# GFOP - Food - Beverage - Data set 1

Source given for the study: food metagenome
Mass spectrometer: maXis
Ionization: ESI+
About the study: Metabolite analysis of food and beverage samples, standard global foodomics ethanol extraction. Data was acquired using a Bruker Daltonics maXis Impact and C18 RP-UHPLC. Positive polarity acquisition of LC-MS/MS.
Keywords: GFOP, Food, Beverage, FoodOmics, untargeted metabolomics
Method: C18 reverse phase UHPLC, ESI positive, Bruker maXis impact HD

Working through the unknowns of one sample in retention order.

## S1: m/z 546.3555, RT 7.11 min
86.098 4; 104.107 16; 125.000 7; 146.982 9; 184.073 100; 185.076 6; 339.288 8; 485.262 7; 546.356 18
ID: Probably LPC 20:3, C28H52NO7P, as [M+H]+. Estimated probability 0.73.
Peak formulas, by exact mass: 104.107 C5H14NO+; 125.000 C2H6O4P+; 184.073 C5H15NO4P+; 546.356 precursor

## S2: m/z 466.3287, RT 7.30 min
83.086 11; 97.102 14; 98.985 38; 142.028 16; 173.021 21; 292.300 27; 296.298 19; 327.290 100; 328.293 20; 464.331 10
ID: Likely formula C23H48NO6P ([M+H]+, ion C23H49NO6P+). Class: Glycerophospholipids. This scan alone may not settle the call. Estimated probability 0.92.
Peak formulas, by exact mass: 83.086 C6H11+; 98.985 H4O4P+; 173.021 C3H10O6P+; 292.300 C20H38N+ loss of C3H11O6P; 327.290 C20H39O3+ loss of C3H10NO3P

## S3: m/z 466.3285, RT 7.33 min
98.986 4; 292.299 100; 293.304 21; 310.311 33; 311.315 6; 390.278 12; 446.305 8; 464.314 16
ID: Probably LPE O-18:1, C23H48NO6P, as [M+H]+. Estimated probability 0.89.
Peak formulas, by exact mass: 292.299 C20H38N+ loss of C3H11O6P; 310.311 C20H40NO+ loss of C3H9O5P; 390.278 C20H41NO4P+ loss of C3H8O2

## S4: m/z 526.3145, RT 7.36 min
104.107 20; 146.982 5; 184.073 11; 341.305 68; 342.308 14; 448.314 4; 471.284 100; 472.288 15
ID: The ion is C24H49NO9P+.

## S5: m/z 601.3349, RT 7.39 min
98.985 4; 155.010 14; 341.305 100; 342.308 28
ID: Probably LPI 18:0, C27H53O12P, as [M+H]+. Estimated probability 0.78.
Peak formulas, by exact mass: 98.985 H4O4P+; 155.010 C3H8O5P+; 341.305 C21H41O3+

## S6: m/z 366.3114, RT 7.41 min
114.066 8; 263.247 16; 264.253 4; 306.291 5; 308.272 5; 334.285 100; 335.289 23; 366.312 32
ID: Likely formula C21H39N3O2 ([M+H]+, ion C21H40N3O2+). Estimated probability 0.70.
Peak formulas, by exact mass: 114.066 C4H8N3O+; 306.291 C19H36N3+ loss of C2H4O2; 334.285 C20H36N3O+ loss of CH4O; 366.312 precursor

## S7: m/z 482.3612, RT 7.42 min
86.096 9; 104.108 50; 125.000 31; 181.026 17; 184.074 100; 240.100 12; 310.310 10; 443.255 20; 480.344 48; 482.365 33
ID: Probably LPC O-16:0, C24H52NO6P, as [M+H]+. Estimated probability 0.74.
Peak formulas, by exact mass: 86.096 C5H12N+; 104.108 C5H14NO+; 125.000 C2H6O4P+; 181.026 C5H10O5P+; 184.074 C5H15NO4P+; 240.100 C8H19NO5P+; 310.310 C20H40NO+ loss of C4H13O5P; 482.365 precursor

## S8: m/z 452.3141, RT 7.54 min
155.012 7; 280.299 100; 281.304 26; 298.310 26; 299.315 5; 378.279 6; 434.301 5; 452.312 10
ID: The ion is C22H47NO6P+.

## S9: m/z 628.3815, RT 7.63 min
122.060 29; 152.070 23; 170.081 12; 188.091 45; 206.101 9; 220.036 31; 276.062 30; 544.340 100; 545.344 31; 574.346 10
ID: Fragments with one fitting formula: 170.081 C8H12NO3+, 152.070 C8H10NO2+, 122.060 C7H8NO+. No confident formula. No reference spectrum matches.

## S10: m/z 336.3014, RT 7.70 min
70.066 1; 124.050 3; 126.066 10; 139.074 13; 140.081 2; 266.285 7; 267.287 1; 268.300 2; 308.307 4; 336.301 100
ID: Likely formula C20H37N3O ([M+H]+, ion C20H38N3O+). Estimated probability 0.76.
Peak formulas, by exact mass: 70.066 C4H8N+; 124.050 C5H6N3O+; 126.066 C5H8N3O+; 139.074 C6H9N3O+•; 140.081 C6H10N3O+ loss of C14H28; 266.285 C18H36N+ loss of C2H2N2O; 268.300 C18H38N+ loss of C2N2O; 308.307 C19H38N3+ loss of CO; 336.301 precursor

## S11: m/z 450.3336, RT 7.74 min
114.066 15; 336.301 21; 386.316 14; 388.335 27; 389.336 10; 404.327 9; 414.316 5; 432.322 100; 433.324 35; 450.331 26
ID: Likely formula C25H43N3O4 ([M+H]+, ion C25H44N3O4+). Estimated probability 0.81.
Peak formulas, by exact mass: 114.066 C4H8N3O+; 336.301 C20H38N3O+ loss of C5H6O3; 386.316 C24H40N3O+ loss of CH2O2 + H2O; 404.327 C24H42N3O2+ loss of CH2O2; 432.322 C25H42N3O3+ loss of H2O; 450.331 precursor

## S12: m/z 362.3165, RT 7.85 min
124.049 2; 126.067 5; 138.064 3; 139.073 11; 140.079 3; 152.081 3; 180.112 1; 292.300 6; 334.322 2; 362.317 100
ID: Neutral losses: CO to 334.322. No confident formula. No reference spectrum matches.

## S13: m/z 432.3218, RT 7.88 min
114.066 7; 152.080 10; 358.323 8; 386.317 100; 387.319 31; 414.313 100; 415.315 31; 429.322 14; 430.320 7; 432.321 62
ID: Tentative composition C25H42N3O3+. Estimated probability 0.77.
Peak formulas, by exact mass: 114.066 C4H8N3O+; 386.317 C24H40N3O+ loss of CH2O2; 414.313 C25H40N3O2+ loss of H2O; 432.321 precursor

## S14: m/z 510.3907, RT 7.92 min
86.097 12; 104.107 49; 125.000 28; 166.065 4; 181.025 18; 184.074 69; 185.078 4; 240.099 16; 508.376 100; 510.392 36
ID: The ion is C26H57NO6P+. Class: Glycerophospholipids. Estimated probability 1.00.
Peak formulas, by exact mass: 86.097 C5H12N+; 104.107 C5H14NO+; 125.000 C2H6O4P+; 184.074 C5H15NO4P+; 240.099 C8H19NO5P+; 510.392 precursor

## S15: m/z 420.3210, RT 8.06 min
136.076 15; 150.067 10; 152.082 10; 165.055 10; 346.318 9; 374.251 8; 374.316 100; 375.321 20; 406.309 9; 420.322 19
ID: Likely formula C24H41N3O3 ([M+H]+, ion C24H42N3O3+). Estimated probability 0.87.
Peak formulas, by exact mass: 136.076 C8H10NO+; 150.067 C7H8N3O+; 152.082 C7H10N3O+; 165.055 C9H9O3+; 374.316 C23H40N3O+ loss of CH2O2; 420.322 precursor

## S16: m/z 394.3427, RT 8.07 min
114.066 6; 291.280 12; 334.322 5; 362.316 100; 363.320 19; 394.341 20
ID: Tentative composition C23H44N3O2+. This ion alone may not settle the call. Estimated probability 0.58.
Peak formulas, by exact mass: 114.066 C4H8N3O+; 291.280 C19H35N2+ loss of C4H9NO2; 334.322 C21H40N3+ loss of C2H4O2; 362.316 C22H40N3O+ loss of CH4O; 394.341 precursor

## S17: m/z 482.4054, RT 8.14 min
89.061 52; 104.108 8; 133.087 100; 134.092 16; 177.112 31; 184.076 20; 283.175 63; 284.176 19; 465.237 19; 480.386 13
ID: Likely formula C25H52O7 ([M+NH4]+, ion C25H56NO7+). Class: Organooxygen compounds. This scan alone may not settle the call. Estimated probability 0.92.
Possible structures for C25H52O7 [M+NH4]+ (probability): CCCCCCCCCCCCCOCCOCCOCCOCCOCCOCCO (0.30); CCCCCCCCCCCC(C)OCCOCCOCCOCCOCCOCCO (in silico) (0.04); CC(C)CCCCCCCCCCOCCOCCOCCOCCOCCOCCO (0.03); none of these (0.63)
Peak formulas, by exact mass: 283.175 C12H27O7+ loss of C13H29N

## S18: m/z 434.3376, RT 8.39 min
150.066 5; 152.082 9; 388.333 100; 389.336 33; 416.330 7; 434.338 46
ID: Likely formula C25H43N3O3 ([M+H]+, ion C25H44N3O3+). Estimated probability 0.88.
Peak formulas, by exact mass: 150.066 C7H8N3O+; 152.082 C7H10N3O+; 388.333 C24H42N3O+ loss of CH2O2; 434.338 precursor

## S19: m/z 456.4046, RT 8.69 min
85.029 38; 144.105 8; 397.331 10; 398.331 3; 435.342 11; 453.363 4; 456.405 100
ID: Neutral losses: C3H9N to 397.331. Formula candidates: C27H54NO4+ (48% of fragment height). Assuming C27H54NO4+: main product ions: 397.331 C24H45O4+, 85.029 C4H5O2+. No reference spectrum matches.

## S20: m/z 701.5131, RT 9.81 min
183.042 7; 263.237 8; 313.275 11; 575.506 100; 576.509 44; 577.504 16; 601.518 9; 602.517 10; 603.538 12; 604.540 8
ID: The ion is C39H74O8P+.

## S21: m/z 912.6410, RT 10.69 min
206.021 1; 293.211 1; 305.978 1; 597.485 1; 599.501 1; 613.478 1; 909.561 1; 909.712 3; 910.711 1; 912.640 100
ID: The ion is C48H91NNaO13+. This ion alone may not settle the call.

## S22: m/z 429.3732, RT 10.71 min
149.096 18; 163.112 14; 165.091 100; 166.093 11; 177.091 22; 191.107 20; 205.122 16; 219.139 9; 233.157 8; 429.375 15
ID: Tentative composition C29H49O2+. Estimated probability 0.58.
Possible structures (probability): Cc1c(C)c2c(c(C)c1O)C=CC(C)(CCCC(C)CCCC(C)CCCC(C)C)O2 as [M+H]+ (0.30); Tocopherylquinone, CC1=C(C)C(=O)C(CCC(C)(O)CCCC(C)CCCC(C)CCCC(C)C)=C(C)C1=O as [M+H-H2O]+ (0.07); none of these (0.63)
Peak formulas, by exact mass: 149.096 C10H13O+; 163.112 C11H15O+; 165.091 C10H13O2+; 177.091 C11H13O2+; 191.107 C12H15O2+; 205.122 C13H17O2+; 219.139 C14H19O2+; 429.375 precursor

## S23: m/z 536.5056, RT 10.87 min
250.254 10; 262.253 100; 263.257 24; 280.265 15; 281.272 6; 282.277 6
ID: Tentatively the lipid Cer 34:2;O2 (C34H65NO3, [M+H]+). Estimated probability 0.54.
Peak formulas, by exact mass: 250.254 C17H32N+; 262.253 C18H32N+

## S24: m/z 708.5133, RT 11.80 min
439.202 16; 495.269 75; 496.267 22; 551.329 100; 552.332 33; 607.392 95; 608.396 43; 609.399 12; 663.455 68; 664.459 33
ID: Neutral losses: C2H7N to 663.455. Formula candidates: C51H66NO+ (49% of fragment height). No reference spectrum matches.

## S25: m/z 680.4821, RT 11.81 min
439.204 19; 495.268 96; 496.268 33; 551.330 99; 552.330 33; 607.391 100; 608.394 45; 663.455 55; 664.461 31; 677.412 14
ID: Likely Tris(2,4-di-tert-butylphenyl)phosphate, CC(C)(C)c1ccc(OP(=O)(Oc2ccc(C(C)(C)C)cc2C(C)(C)C)Oc2ccc(C(C)(C)C)cc2C(C)(C)C)c(C(C)(C)C)c1 (C42H63O4P, [M+NH4]+). Class: Organic phosphoric acids and derivatives. Estimated probability 0.80.
Possible structures for C42H63O4P [M+NH4]+ (probability): Tris(2,4-di-tert-butylphenyl)phosphate, CC(C)(C)c1ccc(OP(=O)(Oc2ccc(C(C)(C)C)cc2C(C)(C)C)Oc2ccc(C(C)(C)C)cc2C(C)(C)C)c(C(C)(C)C)c1 (0.80); none of these (0.20)
Peak formulas, by exact mass: 439.204 C26H32O4P+; 495.268 C30H40O4P+ loss of C12H27N; 551.330 C34H48O4P+ loss of C8H19N; 607.391 C38H56O4P+ loss of C4H11N; 663.455 C42H64O4P+ loss of NH3; 664.461 C42H65O4P+•

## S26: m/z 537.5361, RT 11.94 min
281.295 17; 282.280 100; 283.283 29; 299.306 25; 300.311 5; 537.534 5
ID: [M+H]+ of C34H68N2O2; a weak lead is N-[2-(hexadecanoylamino)ethyl]hexadecanamide, CCCCCCCCCCCCCCCC(=O)NCCNC(=O)CCCCCCCCCCCCCCC or something close to it. Class: Fatty Acyls. Estimated probability 0.68.
Possible structures for C34H68N2O2 [M+H]+ (probability): N-[2-(hexadecanoylamino)ethyl]hexadecanamide, CCCCCCCCCCCCCCCC(=O)NCCNC(=O)CCCCCCCCCCCCCCC (0.68); none of these (0.32)
Peak formulas, by exact mass: 281.295 C18H37N2+; 282.280 C18H36NO+; 299.306 C18H39N2O+; 537.534 precursor

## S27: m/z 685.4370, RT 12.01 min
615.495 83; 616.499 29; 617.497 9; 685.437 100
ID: Tentative composition C42H63NaO4P+. This ion alone may not settle the call. Much of the strong signal is not assigned to this ion.

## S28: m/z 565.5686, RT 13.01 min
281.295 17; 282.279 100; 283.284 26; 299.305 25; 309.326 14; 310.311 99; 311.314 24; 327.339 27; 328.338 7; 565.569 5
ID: [M+H]+ of C36H72N2O2; a weak lead is N-[2-(hexadecanoylamino)ethyl]octadecanamide, CCCCCCCCCCCCCCCCCC(=O)NCCNC(=O)CCCCCCCCCCCCCCC or something close to it. Class: Fatty Acyls. Estimated probability 0.64.
Possible structures for C36H72N2O2 [M+H]+ (probability): N-[2-(hexadecanoylamino)ethyl]octadecanamide, CCCCCCCCCCCCCCCCCC(=O)NCCNC(=O)CCCCCCCCCCCCCCC (0.64); none of these (0.36)
Peak formulas, by exact mass: 281.295 C18H37N2+; 282.279 C18H36NO+; 299.305 C18H39N2O+; 309.326 C20H41N2+; 310.311 C20H40NO+; 565.569 precursor

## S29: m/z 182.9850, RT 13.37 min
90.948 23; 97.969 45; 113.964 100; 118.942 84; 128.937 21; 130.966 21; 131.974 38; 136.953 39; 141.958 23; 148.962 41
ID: Likely inorganic or metal-containing ion. Estimated probability 0.80.
